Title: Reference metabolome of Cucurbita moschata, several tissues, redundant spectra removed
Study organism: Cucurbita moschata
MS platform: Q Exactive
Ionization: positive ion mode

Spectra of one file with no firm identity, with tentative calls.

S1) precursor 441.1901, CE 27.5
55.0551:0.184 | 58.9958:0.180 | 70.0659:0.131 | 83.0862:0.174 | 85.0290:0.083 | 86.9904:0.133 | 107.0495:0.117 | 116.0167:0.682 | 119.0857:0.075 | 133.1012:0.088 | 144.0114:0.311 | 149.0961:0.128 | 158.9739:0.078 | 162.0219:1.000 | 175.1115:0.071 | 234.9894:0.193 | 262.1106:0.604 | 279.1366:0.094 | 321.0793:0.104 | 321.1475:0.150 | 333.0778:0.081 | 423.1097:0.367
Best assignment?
Low-mass fragments fit 149.0961 C10H13O+, 133.1012 C10H13+, 119.0857 C9H11+, 107.0495 C7H7O+, 85.0290 C4H5O2+, 83.0862 C6H11+.

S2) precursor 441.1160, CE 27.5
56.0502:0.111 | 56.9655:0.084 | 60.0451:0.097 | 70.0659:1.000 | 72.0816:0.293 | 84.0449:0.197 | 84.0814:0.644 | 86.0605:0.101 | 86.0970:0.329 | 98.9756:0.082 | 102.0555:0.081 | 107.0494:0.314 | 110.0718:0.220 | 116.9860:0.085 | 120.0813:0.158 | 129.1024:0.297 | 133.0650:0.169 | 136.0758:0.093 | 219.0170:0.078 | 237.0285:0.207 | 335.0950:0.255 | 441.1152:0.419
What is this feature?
Low-mass fragments fit 136.0758 C8H10NO+, 129.1024 C6H13N2O+, 120.0813 C8H10N+, 110.0718 C5H8N3+, 107.0494 C7H7O+, 102.0555 C4H8NO2+, 86.0970 C5H12N+, 86.0605 C4H8NO+, 84.0814 C5H10N+, 84.0449 C4H6NO+. Possible markers: 120.0813 (phenylalanine immonium), 110.0718 (histidine immonium), 86.0970 (leucine or isoleucine immonium).

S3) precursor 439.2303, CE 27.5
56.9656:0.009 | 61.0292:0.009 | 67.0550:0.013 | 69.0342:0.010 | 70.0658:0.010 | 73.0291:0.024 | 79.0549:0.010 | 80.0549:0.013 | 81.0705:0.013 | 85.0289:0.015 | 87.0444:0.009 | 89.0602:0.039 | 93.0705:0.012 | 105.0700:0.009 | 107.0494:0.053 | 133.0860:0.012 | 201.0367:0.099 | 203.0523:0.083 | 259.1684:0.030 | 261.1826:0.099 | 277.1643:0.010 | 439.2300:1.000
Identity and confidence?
Neutral losses: C6H12O6 to 259.1684. Low-mass fragments fit 133.0860 C6H13O3+, 107.0494 C7H7O+, 105.0700 C8H9+, 93.0705 C7H9+, 89.0602 C4H9O2+, 87.0444 C4H7O2+, 85.0289 C4H5O2+, 81.0705 C6H9+, 79.0549 C6H7+, 73.0291 C3H5O2+, 70.0658 C4H8N+, 69.0342 C4H5O+. Possible markers: 89.0602 (polyethylene glycol unit).

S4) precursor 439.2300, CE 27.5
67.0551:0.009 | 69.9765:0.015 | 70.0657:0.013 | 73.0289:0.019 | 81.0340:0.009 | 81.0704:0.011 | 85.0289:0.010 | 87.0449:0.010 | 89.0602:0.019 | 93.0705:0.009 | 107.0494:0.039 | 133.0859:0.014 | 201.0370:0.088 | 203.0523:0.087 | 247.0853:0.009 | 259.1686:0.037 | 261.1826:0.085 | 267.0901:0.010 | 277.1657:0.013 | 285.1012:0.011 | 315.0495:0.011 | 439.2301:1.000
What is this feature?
Neutral losses: C6H12O6 to 259.1686. Low-mass fragments fit 133.0859 C6H13O3+, 107.0494 C7H7O+, 93.0705 C7H9+, 89.0602 C4H9O2+, 85.0289 C4H5O2+, 81.0704 C6H9+, 81.0340 C5H5O+, 73.0289 C3H5O2+, 70.0657 C4H8N+. Possible markers: 133.0859 (polyethylene glycol unit), 89.0602 (polyethylene glycol unit).

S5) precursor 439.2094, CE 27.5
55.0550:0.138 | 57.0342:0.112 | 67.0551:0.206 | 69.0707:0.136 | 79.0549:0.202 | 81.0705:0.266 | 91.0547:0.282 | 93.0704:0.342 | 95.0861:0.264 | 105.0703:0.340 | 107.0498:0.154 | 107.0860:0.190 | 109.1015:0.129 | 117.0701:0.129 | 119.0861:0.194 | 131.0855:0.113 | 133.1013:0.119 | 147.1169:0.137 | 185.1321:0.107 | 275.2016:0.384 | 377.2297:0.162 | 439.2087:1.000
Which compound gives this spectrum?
Low-mass fragments fit 147.1169 C11H15+, 133.1013 C10H13+, 131.0855 C10H11+, 119.0861 C9H11+, 117.0701 C9H9+, 109.1015 C8H13+, 107.0860 C8H11+, 107.0498 C7H7O+, 105.0703 C8H9+, 95.0861 C7H11+, 93.0704 C7H9+, 91.0547 C7H7+, 81.0705 C6H9+, 79.0549 C6H7+. Possible markers: 91.0547 (benzyl or tropylium).

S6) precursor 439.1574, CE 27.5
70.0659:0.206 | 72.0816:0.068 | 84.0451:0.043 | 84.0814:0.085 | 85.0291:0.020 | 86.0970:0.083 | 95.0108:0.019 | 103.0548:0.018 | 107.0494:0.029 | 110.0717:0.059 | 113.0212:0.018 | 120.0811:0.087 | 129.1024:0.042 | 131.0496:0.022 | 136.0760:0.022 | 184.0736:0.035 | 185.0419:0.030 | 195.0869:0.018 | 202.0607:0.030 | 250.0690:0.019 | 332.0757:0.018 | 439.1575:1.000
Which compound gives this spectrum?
Low-mass fragments fit 136.0760 C8H10NO+, 129.1024 C6H13N2O+, 120.0811 C8H10N+, 110.0717 C5H8N3+, 107.0494 C7H7O+, 103.0548 C8H7+, 86.0970 C5H12N+, 85.0291 C4H5O2+, 84.0814 C5H10N+, 84.0451 C4H6NO+. Possible markers: 120.0811 (phenylalanine immonium), 110.0717 (histidine immonium), 84.0814 (lysine or pipecolate immonium).

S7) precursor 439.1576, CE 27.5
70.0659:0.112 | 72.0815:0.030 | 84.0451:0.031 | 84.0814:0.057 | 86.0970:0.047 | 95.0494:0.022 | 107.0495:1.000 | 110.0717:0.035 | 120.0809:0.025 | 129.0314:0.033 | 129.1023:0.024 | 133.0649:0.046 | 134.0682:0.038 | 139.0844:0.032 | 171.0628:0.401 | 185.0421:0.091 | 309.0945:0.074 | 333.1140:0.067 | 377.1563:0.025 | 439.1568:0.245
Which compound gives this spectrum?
Low-mass fragments fit 107.0495 C7H7O+, 84.0814 C5H10N+.

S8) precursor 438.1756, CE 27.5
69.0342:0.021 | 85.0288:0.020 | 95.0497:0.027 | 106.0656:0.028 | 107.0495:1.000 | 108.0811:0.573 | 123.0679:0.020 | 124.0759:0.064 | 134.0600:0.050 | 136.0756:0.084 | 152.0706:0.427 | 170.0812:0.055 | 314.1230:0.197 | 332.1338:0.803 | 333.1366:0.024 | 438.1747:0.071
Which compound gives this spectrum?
Tentative composition C21H28NO9+. (p = 0.83).
Peak formulas, by exact mass: 438.1747 precursor; 170.0812 C8H12NO3+; 152.0706 C8H10NO2+; 136.0756 C8H10NO+; 134.0600 C8H8NO+; 124.0759 C7H10NO+; 108.0811 C7H10N+; 107.0495 C7H7O+

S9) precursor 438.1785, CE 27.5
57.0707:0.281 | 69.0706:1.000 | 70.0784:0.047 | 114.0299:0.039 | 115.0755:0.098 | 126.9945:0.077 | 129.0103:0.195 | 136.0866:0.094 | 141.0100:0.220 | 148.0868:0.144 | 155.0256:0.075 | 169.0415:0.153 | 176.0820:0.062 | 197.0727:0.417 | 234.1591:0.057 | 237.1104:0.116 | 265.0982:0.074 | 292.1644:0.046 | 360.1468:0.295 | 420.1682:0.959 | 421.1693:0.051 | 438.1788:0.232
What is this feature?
Neutral losses: H2O to 420.1682. Low-mass fragments fit 115.0755 C6H11O2+.

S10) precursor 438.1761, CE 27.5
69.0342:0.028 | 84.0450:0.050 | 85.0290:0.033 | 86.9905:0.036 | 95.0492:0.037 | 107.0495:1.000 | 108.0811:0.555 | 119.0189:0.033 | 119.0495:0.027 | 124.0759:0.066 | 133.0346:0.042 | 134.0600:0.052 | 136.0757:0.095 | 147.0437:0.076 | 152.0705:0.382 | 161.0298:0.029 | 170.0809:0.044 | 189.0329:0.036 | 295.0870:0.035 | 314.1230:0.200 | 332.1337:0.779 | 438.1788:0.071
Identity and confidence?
Tentative composition C21H28NO9+. (p = 0.83).
Peak formulas, by exact mass: 438.1788 precursor; 170.0809 C8H12NO3+; 152.0705 C8H10NO2+; 147.0437 C9H7O2+; 136.0757 C8H10NO+; 134.0600 C8H8NO+; 124.0759 C7H10NO+; 108.0811 C7H10N+; 107.0495 C7H7O+; 84.0450 C4H6NO+

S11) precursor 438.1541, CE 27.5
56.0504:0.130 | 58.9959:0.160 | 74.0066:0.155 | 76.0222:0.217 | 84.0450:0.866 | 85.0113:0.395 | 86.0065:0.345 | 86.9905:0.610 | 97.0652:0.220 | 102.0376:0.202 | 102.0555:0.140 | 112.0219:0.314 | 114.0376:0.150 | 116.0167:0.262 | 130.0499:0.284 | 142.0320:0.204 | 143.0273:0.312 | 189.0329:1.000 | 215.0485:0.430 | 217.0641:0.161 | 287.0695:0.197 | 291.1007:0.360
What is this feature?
C16H28N3O9S+; most likely C16H27N3O9S as [M+H]+. No structure assigned. (p = 0.77).
Peak formulas, by exact mass: 287.0695 C11H15N2O5S+; 189.0329 C6H9N2O3S+; 143.0273 C5H7N2OS+; 142.0320 C6H8NOS+; 130.0499 C5H8NO3+; 116.0167 C4H6NOS+; 114.0376 C5H8NS+; 112.0219 C5H6NS+; 102.0555 C4H8NO2+; 102.0376 C4H8NS+; 97.0652 C6H9O+; 86.9905 C3H3OS+; 86.0065 C3H4NS+; 85.0113 C4H5S+; 84.0450 C4H6NO+; 76.0222 C2H6NS+; 74.0066 C2H4NS+; 58.9959 C2H3S+; 56.0504 C3H6N+

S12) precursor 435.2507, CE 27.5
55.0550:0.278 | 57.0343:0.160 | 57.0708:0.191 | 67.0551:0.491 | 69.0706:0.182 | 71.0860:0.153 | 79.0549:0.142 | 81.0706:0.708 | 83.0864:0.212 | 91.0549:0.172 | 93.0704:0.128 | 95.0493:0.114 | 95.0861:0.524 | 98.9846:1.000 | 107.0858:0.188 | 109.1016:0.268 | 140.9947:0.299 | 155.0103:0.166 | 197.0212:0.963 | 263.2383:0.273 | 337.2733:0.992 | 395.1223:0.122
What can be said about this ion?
C21H40O7P+; most likely C21H39O7P as [M+H]+. No structure assigned. Likely class: Glycerophospholipids. (p = 0.89).
Peak formulas, by exact mass: 263.2383 C18H31O+; 197.0212 C5H10O6P+; 155.0103 C3H8O5P+; 140.9947 C2H6O5P+; 109.1016 C8H13+; 107.0858 C8H11+; 98.9846 H4O4P+; 95.0861 C7H11+; 95.0493 C6H7O+; 93.0704 C7H9+; 91.0549 C7H7+; 83.0864 C6H11+; 81.0706 C6H9+; 79.0549 C6H7+; 71.0860 C5H11+; 69.0706 C5H9+; 67.0551 C5H7+; 57.0708 C4H9+; 57.0343 C3H5O+; 55.0550 C4H7+

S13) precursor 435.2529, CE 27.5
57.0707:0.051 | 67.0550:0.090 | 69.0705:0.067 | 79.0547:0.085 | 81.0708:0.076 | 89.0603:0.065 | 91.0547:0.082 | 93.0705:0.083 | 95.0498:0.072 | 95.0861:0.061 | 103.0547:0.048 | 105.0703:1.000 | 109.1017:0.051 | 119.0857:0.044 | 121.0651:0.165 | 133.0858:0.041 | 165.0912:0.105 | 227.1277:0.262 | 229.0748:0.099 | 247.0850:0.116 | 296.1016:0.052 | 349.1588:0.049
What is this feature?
Formula candidates: C28H35O4+ (71% of fragment height). Under C28H35O4+: assigned ions: 227.1277 C12H19O4+, 165.0912 C10H13O2+, 121.0651 C8H9O+, 119.0857 C9H11+, 109.1017 C8H13+, 105.0703 C8H9+, 103.0547 C8H7+, 95.0861 C7H11+, 95.0498 C6H7O+, 93.0705 C7H9+, 91.0547 C7H7+, 81.0708 C6H9+, 79.0547 C6H7+, 69.0705 C5H9+, 67.0550 C5H7+, 57.0707 C4H9+.

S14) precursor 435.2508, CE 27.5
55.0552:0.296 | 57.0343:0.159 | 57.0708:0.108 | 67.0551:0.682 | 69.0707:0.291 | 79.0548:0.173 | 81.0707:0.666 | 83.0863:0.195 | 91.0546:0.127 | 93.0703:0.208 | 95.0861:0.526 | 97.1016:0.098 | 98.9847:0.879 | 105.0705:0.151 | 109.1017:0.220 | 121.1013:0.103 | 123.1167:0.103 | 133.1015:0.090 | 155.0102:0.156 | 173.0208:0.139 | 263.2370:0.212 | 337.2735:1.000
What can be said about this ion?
Ion formula C21H40O7P+; adduct and structure open. Likely class: Glycerophospholipids. (p = 1.00).
Peak formulas, by exact mass: 263.2370 C18H31O+; 173.0208 C3H10O6P+; 155.0102 C3H8O5P+; 133.1015 C10H13+; 123.1167 C9H15+; 121.1013 C9H13+; 109.1017 C8H13+; 105.0705 C8H9+; 98.9847 H4O4P+; 97.1016 C7H13+; 95.0861 C7H11+; 93.0703 C7H9+; 91.0546 C7H7+; 83.0863 C6H11+; 81.0707 C6H9+; 79.0548 C6H7+; 69.0707 C5H9+; 67.0551 C5H7+; 57.0708 C4H9+; 57.0343 C3H5O+; 55.0552 C4H7+

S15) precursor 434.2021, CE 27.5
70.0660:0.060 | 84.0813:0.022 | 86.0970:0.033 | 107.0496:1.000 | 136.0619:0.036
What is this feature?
Tentatively CCC(C)(O)C(O)C(=O)OCc1ccc(OC2OC(CO)C(O)C(O)C2O)cc1 or a related isomer (C19H28O10, [M+NH4]+). Likely class: Organooxygen compounds. (p = 0.68).
Peak formulas, by exact mass: 107.0496 C7H7O+
Ranked candidates for C19H28O10 [M+NH4]+: 0.47 CCC(C)(O)C(O)C(=O)OCc1ccc(OC2OC(CO)C(O)C(O)C2O)cc1; 0.53 not listed
